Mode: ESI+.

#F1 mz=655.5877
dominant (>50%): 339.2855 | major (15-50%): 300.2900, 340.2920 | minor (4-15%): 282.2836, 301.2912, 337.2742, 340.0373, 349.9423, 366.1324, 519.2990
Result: Tentative composition C38H80NaO6+. A better scan would help confirm this. Estimated probability 0.73. tR 5.9 min.
Fragment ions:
  339.2855 C19H40NaO3+

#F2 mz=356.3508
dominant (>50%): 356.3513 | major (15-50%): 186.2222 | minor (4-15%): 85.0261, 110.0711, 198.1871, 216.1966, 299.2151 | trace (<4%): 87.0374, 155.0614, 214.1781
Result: Tentative composition C22H46NO2+. A better scan would help confirm this. tR 3.1 min.

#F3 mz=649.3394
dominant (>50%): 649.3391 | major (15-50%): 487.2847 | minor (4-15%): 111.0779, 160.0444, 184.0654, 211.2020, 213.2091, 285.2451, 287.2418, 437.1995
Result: Precursor loses C6H10O5 to 487.2847. tR 3.1 min.

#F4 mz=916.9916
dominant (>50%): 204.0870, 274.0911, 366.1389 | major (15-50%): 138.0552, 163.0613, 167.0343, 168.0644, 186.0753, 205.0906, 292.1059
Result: Low-mass fragments fit 138.0552 C7H8NO2+. tR 0.2 min.

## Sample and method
Species: Mus musculus
MS platform: impact
Genotype: ApoE knockout
Material: feces
Project: ApoE-Knockout Mice Hypoxia Antibiotics
Keywords: Fecal, Mouse, Hypoxia
